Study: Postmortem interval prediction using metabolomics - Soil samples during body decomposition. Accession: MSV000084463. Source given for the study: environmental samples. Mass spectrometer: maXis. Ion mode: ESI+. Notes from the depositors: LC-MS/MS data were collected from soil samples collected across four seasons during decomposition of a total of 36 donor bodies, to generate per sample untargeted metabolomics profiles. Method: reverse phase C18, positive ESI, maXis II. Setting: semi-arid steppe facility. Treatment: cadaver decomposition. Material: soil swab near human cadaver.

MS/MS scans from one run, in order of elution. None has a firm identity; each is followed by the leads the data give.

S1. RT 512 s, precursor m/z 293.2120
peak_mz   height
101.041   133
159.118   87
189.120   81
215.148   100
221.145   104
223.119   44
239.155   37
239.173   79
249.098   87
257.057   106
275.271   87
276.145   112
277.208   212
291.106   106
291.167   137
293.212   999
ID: Ion formula probably C18H29O3+. This scan alone may not settle the call.

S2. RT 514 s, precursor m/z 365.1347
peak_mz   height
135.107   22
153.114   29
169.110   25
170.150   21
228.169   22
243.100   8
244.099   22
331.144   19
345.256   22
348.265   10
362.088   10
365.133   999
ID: Ion formula probably C20H22NaO5+. Another ion of the same compound would help confirm this.

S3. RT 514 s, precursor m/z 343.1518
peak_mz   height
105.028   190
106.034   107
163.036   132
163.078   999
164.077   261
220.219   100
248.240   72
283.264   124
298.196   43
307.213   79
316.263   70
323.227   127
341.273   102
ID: Composition C20H23O5+; not identified further. This scan alone may not settle the call. Much of the strong signal is not assigned to this ion.

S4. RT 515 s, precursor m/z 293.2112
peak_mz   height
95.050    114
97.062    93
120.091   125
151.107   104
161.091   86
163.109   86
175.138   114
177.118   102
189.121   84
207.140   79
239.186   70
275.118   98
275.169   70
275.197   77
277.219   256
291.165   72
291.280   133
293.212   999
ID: Ion formula probably C18H29O3+. This scan alone may not settle the call.

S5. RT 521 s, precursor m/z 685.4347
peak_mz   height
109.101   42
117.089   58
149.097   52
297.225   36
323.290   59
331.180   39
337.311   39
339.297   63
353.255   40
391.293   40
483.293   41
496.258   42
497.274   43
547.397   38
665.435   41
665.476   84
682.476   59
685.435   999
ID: Composition C42H63NaO4P+; not identified further. Another ion of the same compound would help confirm this.

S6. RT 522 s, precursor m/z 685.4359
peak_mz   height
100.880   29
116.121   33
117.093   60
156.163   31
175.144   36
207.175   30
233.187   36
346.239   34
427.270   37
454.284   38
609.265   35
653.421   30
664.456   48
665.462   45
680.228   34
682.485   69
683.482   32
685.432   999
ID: Composition C42H63NaO4P+; not identified further. Another ion of the same compound would help confirm this.

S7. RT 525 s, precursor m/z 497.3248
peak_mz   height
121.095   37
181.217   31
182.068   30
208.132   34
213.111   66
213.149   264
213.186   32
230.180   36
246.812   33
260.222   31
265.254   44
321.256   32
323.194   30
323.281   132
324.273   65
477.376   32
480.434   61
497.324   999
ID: [M+Na]+ of C29H46O5; a weak lead is 2-[2-[(Z)-octadec-9-enoyl]oxyethoxy]ethyl benzoate, CCCCCCCCC=CCCCCCCCC(=O)OCCOCCOC(=O)c1ccccc1 or something close to it. Likely class: Benzene and substituted derivatives. Another ion of the same compound would help confirm this. Confidence 0.59.

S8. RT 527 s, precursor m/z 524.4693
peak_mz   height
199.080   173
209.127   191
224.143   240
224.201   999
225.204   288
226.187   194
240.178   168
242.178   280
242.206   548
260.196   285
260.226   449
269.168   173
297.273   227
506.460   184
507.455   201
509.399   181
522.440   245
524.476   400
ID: Neutral losses: H2O to 506.460. Ion formula probably C32H62NO4+. This scan alone may not settle the call. Much of the strong signal is not assigned to this ion.

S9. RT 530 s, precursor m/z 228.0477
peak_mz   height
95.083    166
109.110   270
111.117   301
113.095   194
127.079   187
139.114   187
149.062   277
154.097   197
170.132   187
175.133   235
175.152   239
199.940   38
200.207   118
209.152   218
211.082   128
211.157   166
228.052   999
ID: Not annotated.

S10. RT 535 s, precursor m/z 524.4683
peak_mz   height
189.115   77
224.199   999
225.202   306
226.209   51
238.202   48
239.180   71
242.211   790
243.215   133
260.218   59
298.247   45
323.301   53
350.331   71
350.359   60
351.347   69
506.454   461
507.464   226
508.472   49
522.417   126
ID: Tentatively the lipid Cer 32:2;O3 (C32H61NO4, [M+H]+). Confidence 0.64.

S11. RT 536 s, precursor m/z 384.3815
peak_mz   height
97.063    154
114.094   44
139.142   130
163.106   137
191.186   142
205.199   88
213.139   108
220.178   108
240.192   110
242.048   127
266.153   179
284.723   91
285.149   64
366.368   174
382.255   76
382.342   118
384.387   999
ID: Ion formula probably C24H50NO2+. This scan alone may not settle the call.

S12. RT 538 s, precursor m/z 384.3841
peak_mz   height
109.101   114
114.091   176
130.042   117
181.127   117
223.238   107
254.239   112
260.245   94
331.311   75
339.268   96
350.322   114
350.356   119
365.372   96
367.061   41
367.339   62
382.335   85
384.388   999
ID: Ion formula probably C24H50NO2+. This scan alone may not settle the call.

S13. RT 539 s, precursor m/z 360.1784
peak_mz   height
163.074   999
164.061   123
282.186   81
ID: [M+NH4]+ of C20H22O5; a weak lead is Di(propylene glycol) dibenzoate, CC(COCC(C)OC(=O)c1ccccc1)OC(=O)c1ccccc1 or something close to it. This scan alone may not settle the call. Confidence 0.59.
Possible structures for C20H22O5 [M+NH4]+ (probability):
  Di(propylene glycol) dibenzoate, CC(COCC(C)OC(=O)c1ccccc1)OC(=O)c1ccccc1 (0.26)
  2-(2-benzoyloxypropoxy)propyl benzoate, CC(COC(=O)c1ccccc1)OCC(C)OC(=O)c1ccccc1 (0.09)
  2-(1-benzoyloxypropan-2-yloxy)propyl benzoate, CC(COC(=O)c1ccccc1)OC(C)COC(=O)c1ccccc1 (0.08)
  3-(3-benzoyloxypropoxy)propyl benzoate, O=C(OCCCOCCCOC(=O)c1ccccc1)c1ccccc1 (0.06)
  not listed (0.51)

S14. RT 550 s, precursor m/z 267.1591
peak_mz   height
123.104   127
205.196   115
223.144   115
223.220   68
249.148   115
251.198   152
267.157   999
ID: Neutral losses: H2O to 249.148. Ion formula probably C15H23O4+. This scan alone may not settle the call.

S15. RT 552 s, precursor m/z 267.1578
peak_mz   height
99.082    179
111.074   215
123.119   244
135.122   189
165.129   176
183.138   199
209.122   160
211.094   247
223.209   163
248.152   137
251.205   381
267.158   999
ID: Neutral losses: C4H8 to 211.094. Ion formula probably C15H23O4+. This scan alone may not settle the call.

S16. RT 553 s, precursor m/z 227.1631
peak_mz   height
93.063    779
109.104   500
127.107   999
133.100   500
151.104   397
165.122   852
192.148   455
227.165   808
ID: Ion formula probably C13H23O3+. This scan alone may not settle the call. Much of the strong signal is not assigned to this ion.

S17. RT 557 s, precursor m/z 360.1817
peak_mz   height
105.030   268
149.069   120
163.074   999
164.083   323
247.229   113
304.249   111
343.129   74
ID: [M+NH4]+ of C20H22O5; best candidate, uncertain: Di(propylene glycol) dibenzoate, CC(COCC(C)OC(=O)c1ccccc1)OC(=O)c1ccccc1. Likely class: Benzene and substituted derivatives. Confidence 0.61.
Possible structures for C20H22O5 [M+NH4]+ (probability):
  Di(propylene glycol) dibenzoate, CC(COCC(C)OC(=O)c1ccccc1)OC(=O)c1ccccc1 (0.61)
  2-(2-benzoyloxypropoxy)propyl benzoate, CC(COC(=O)c1ccccc1)OCC(C)OC(=O)c1ccccc1 (0.14)
  2-(1-benzoyloxypropan-2-yloxy)propyl benzoate, CC(COC(=O)c1ccccc1)OC(C)COC(=O)c1ccccc1 (0.06)
  3-(3-benzoyloxypropoxy)propyl benzoate, O=C(OCCCOCCCOC(=O)c1ccccc1)c1ccccc1 (0.04)
  not listed (0.15)

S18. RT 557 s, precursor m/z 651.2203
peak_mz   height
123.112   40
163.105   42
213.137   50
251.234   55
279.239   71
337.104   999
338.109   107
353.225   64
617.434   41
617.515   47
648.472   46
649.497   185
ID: Ion formula probably C36H36NaO10+. This scan alone may not settle the call. Confidence 0.78.

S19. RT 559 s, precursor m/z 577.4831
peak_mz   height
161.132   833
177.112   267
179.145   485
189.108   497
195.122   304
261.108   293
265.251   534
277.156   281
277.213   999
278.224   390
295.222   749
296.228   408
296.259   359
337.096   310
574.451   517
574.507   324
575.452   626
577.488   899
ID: Ion formula probably C36H65O5+. Much of the strong signal is not assigned to this ion.

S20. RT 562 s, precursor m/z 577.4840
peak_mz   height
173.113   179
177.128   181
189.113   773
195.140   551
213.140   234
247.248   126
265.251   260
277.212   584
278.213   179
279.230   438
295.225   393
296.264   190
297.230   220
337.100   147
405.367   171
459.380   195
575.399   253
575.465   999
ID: Ion formula probably C34H66NaO5+. Another ion of the same compound would help confirm this. Confidence 0.53.

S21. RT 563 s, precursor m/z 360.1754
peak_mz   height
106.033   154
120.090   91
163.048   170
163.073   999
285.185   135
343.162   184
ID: Composition C20H26NO5+; not identified further. This scan alone may not settle the call. Much of the strong signal is not assigned to this ion.

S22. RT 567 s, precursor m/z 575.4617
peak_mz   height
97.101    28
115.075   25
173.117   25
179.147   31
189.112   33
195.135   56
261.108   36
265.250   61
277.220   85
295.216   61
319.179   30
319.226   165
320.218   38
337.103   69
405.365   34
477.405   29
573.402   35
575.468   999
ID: Low-mass fragments fit 97.101 C7H13+.

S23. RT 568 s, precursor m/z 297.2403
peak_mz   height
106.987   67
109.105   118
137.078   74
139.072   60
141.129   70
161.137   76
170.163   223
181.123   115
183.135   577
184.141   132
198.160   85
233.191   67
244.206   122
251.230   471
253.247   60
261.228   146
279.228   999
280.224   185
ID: Neutral losses: H2O to 279.228. Ion formula probably C18H33O3+. This scan alone may not settle the call. Much of the strong signal is not assigned to this ion.

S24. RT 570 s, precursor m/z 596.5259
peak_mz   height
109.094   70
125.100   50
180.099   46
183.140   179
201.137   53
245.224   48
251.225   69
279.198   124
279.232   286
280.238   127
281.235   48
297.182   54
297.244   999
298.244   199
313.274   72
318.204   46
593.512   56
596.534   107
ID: Ion formula probably C36H70NO5+.

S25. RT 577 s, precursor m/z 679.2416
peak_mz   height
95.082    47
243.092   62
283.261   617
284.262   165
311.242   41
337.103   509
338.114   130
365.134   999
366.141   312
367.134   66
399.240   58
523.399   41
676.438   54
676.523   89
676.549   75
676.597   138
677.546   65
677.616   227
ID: Ion formula probably C35H35N8O5S+. Confidence 0.57.
Possible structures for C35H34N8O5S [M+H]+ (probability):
  [C-]#[N+]C(=Cc1cc2c(s1)-c1ccc(N(C)CCOC(=O)NCc3ccc(COc4nc(N)nc5nc[nH]c45)cc3)cc1C2(C)C)C(=O)OC (0.29)
  COC(=O)C(C#N)=Cc1cc2c(s1)-c1ccc(N(C)CCOC(=O)NCc3ccc(COc4nc(N)nc5nc[nH]c45)cc3)cc1C2(C)C (0.10)
  not listed (0.61)
